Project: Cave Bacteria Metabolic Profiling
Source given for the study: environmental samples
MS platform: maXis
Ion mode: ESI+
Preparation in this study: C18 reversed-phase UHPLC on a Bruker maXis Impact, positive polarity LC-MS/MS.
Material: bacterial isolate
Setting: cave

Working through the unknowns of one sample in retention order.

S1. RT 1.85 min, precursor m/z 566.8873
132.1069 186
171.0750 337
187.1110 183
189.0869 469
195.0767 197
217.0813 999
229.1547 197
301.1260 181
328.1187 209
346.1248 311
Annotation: No confident match or formula.

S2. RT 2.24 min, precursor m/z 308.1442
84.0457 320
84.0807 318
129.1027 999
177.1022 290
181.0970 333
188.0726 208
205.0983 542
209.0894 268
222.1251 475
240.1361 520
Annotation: By mass alone: 84.0807 C5H10N+, 84.0457 C4H6NO+. Often a marker: 84.0807 (lysine or pipecolate immonium), 84.0457 (glutamate or glutamine fragment); isomers are possible.

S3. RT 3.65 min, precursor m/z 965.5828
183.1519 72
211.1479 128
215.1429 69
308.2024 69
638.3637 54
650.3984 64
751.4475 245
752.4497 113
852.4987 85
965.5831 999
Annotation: Not annotated.

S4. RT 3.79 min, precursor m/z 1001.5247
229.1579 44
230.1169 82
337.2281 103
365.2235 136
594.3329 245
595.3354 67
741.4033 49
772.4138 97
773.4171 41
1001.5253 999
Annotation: Best ion formula, uncertain: C47H73N10O14+. This scan alone may not settle the call.
Possible structures for C47H72N10O14 [M+H]+ (probability): 0.27 CC(C)CC(NC(=O)C(NC(=O)C1CCCN1C(=O)C(CCC(=O)O)NC(=O)C(CCC(N)=O)NC(=O)C(N)Cc1ccc(O)cc1)C(C)C)C(=O)NCC(=O)N1CCCC1C(=O)NC(C(=O)O)C(C)C; 0.73 not listed
Peak assignments: 1001.5253 C47H73N10O14+ (precursor); 229.1579 C16H21O+

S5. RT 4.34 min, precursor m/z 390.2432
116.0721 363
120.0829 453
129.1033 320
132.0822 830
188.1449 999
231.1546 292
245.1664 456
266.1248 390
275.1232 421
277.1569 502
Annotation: Best ion formula, uncertain: C21H32N3O4+. This scan alone may not settle the call.
Peak assignments: 245.1664 C15H21N2O+ loss of C6H11NO3; 188.1449 C13H18N+; 132.0822 C9H10N+; 129.1033 C6H13N2O+; 116.0721 C5H10NO2+

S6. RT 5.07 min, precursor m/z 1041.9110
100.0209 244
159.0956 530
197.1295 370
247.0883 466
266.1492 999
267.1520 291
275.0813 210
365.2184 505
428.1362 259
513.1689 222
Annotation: Not annotated.

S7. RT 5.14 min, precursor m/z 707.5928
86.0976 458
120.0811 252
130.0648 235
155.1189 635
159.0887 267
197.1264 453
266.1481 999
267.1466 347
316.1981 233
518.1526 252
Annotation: By mass alone: 86.0976 C5H12N+. Often a marker: 86.0976 (leucine or isoleucine immonium); isomers are possible.

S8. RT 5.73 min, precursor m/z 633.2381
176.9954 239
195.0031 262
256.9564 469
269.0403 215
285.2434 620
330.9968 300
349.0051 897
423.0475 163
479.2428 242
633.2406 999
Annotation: No annotation.

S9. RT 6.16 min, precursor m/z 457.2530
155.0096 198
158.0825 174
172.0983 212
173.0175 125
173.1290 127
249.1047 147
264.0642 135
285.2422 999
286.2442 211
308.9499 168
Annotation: Likely the lipid LPG 14:0 (C20H41O9P, [M+H]+).
Peak assignments: 285.2422 C17H33O3+ loss of C3H9O6P; 155.0096 C3H8O5P+
